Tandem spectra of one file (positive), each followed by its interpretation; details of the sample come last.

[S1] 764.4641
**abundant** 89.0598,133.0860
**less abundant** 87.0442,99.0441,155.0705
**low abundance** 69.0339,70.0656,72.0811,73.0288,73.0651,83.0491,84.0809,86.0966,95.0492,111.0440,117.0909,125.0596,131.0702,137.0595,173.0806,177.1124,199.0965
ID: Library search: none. No formula scored well. Small ions: 155.0705 C8H11O3+, 89.0598 C4H9O2+, 87.0442 C4H7O2+, 86.0966 C5H12N+, 70.0656 C4H8N+, 69.0339 C4H5O+. tR 2.7 min.

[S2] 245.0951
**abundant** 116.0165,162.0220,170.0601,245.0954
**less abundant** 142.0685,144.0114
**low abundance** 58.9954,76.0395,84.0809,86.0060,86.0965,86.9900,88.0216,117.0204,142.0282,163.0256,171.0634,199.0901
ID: Likely formula C10H16N2O3S ([M+H]+, ion C10H17N2O3S+). Likely class: Carboxylic acids and derivatives. Estimated probability 0.83. tR 2.7 min.
Annotated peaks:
  m/z 58.9954 C2H3S+
  m/z 76.0395 C2H6NO2+
  m/z 84.0809 C5H10N+
  m/z 86.0965 C5H12N+
  m/z 86.9900 C3H3OS+
  m/z 116.0165 C4H6NOS+
  m/z 142.0685 C7H12NS+
  m/z 144.0114 C5H6NO2S+
  m/z 162.0220 C5H8NO3S+ loss of C5H9N
  m/z 199.0901 C9H15N2OS+ loss of CH2O2
  m/z 245.0954 precursor

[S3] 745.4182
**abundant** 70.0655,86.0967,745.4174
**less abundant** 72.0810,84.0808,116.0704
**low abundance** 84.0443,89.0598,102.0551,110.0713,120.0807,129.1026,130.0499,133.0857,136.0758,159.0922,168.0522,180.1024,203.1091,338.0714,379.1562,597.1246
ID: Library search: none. No formula scored well. Small ions: 136.0758 C8H10NO+, 130.0499 C5H8NO3+, 129.1026 C6H13N2O+, 120.0807 C8H10N+, 116.0704 C5H10NO2+, 102.0551 C4H8NO2+, 89.0598 C4H9O2+, 86.0967 C5H12N+, 84.0808 C5H10N+, 84.0443 C4H6NO+, 72.0810 C4H10N+, 70.0655 C4H8N+. tR 2.8 min.

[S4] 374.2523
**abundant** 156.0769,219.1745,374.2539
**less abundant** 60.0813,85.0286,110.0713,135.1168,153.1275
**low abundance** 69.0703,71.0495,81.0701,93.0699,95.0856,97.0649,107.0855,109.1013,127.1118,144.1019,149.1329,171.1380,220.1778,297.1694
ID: Likely formula C19H35NO6 ([M+H]+, ion C19H36NO6+). A better scan would help confirm this. Estimated probability 0.87. tR 2.9 min.
Annotated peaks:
  m/z 60.0813 C3H10N+
  m/z 69.0703 C5H9+
  m/z 71.0495 C4H7O+
  m/z 81.0701 C6H9+
  m/z 85.0286 C4H5O2+
  m/z 93.0699 C7H9+
  m/z 95.0856 C7H11+
  m/z 97.0649 C6H9O+
  m/z 107.0855 C8H11+
  m/z 109.1013 C8H13+
  m/z 127.1118 C8H15O+
  m/z 135.1168 C10H15+
  m/z 144.1019 C7H14NO2+
  m/z 149.1329 C11H17+
  m/z 153.1275 C10H17O+
  m/z 171.1380 C10H19O2+
  m/z 297.1694 C16H25O5+ loss of C3H11NO
  m/z 374.2539 precursor

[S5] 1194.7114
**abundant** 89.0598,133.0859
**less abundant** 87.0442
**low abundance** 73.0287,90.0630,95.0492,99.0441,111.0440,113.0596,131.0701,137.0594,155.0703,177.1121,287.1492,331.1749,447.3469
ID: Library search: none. No formula scored well. Small ions: 99.0441 C5H7O2+, 89.0598 C4H9O2+, 87.0442 C4H7O2+, 73.0287 C3H5O2+. tR 2.9 min.

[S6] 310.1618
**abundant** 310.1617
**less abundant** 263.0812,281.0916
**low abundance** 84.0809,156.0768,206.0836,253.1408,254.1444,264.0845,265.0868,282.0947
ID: The ion is C14H25NNaO5+. Another ion of the same compound would help confirm this. tR 3.2 min.

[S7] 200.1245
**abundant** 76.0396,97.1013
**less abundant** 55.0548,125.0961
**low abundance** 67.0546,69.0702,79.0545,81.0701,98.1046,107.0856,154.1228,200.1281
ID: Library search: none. No formula scored well. Small ions: 76.0396 C2H6NO2+. tR 3.3 min.

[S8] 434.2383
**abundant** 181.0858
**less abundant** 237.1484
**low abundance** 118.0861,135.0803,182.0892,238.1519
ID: Likely formula C20H32O9 ([M+NH4]+, ion C20H36NO9+). Estimated probability 0.73. tR 3.4 min.
Annotated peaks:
  m/z 135.0803 C9H11O+
  m/z 181.0858 C10H13O3+
  m/z 237.1484 C14H21O3+

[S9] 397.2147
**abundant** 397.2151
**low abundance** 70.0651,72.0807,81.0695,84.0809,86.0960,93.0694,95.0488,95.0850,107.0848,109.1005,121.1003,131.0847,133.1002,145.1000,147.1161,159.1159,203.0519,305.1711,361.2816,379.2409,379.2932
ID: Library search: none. No formula scored well. Small ions: 159.1159 C12H15+, 147.1161 C11H15+, 133.1002 C10H13+, 131.0847 C10H11+, 121.1003 C9H13+, 109.1005 C8H13+, 107.0848 C8H11+, 95.0850 C7H11+, 93.0694 C7H9+, 86.0960 C5H12N+, 84.0809 C5H10N+, 81.0695 C6H9+, 72.0807 C4H10N+, 70.0651 C4H8N+. tR 3.5 min.

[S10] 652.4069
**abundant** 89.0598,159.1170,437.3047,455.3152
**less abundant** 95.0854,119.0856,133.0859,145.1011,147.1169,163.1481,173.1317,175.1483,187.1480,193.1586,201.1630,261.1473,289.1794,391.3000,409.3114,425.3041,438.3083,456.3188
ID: The ion is C35H58NO10+. Estimated probability 0.94. tR 3.5 min.
Annotated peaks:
  m/z 95.0854 C7H11+
  m/z 119.0856 C9H11+
  m/z 145.1011 C11H13+
  m/z 147.1169 C11H15+
  m/z 159.1170 C12H15+
  m/z 163.1481 C12H19+
  m/z 173.1317 C13H17+
  m/z 175.1483 C13H19+
  m/z 187.1480 C14H19+
  m/z 193.1586 C13H21O+
  m/z 201.1630 C15H21+
  m/z 261.1473 C16H21O3+
  m/z 289.1794 C18H25O3+
  m/z 409.3114 C28H41O2+
  m/z 425.3041 C28H41O3+
  m/z 455.3152 C29H43O4+

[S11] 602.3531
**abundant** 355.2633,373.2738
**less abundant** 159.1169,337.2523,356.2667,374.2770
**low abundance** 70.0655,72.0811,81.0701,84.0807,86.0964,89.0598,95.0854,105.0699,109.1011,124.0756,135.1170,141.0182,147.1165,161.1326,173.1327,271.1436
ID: The ion is C30H52NO11+. tR 3.5 min.

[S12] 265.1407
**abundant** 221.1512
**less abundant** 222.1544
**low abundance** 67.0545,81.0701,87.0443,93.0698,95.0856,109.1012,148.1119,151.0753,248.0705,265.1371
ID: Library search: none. No formula scored well. Mass differences fit CO2 to 221.1512. Small ions: 95.0856 C7H11+, 81.0701 C6H9+. tR 3.6 min.

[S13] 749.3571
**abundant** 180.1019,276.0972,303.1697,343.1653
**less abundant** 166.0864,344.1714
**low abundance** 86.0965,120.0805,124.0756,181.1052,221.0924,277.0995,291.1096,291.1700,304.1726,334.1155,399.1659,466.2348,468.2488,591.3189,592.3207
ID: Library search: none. No formula scored well. Small ions: 120.0805 C8H10N+, 86.0965 C5H12N+. tR 3.8 min.

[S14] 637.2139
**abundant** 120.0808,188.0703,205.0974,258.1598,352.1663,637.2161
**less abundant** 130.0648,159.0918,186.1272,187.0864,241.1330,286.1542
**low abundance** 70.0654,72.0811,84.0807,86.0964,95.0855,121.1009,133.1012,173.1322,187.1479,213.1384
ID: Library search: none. No formula scored well. Small ions: 173.1322 C13H17+, 159.0918 C10H11N2+, 133.1012 C10H13+, 130.0648 C9H8N+, 121.1009 C9H13+, 120.0808 C8H10N+, 95.0855 C7H11+, 86.0964 C5H12N+, 84.0807 C5H10N+, 72.0811 C4H10N+, 70.0654 C4H8N+. tR 3.8 min.

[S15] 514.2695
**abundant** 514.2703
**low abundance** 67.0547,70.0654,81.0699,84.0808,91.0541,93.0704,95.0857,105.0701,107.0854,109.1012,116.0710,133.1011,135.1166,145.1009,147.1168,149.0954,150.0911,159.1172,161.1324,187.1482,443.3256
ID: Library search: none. No formula scored well. Small ions: 161.1324 C12H17+, 159.1172 C12H15+, 147.1168 C11H15+, 145.1009 C11H13+, 135.1166 C10H15+, 133.1011 C10H13+, 116.0710 C5H10NO2+, 109.1012 C8H13+, 107.0854 C8H11+, 105.0701 C8H9+, 95.0857 C7H11+, 93.0704 C7H9+, 91.0541 C7H7+, 84.0808 C5H10N+, 81.0699 C6H9+, 70.0654 C4H8N+, 67.0547 C5H7+. tR 3.9 min.

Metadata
Species: Mus musculus
Instrument: Q Exactive
Study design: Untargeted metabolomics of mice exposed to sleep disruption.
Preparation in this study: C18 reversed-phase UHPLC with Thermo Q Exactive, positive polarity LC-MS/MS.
Strain: C57BL/6N
Treatment: sleep disruption (group not specified)
Method: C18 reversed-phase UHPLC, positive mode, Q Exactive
Project: ONR MouseStudy
Tags: Sleep disruption
Repository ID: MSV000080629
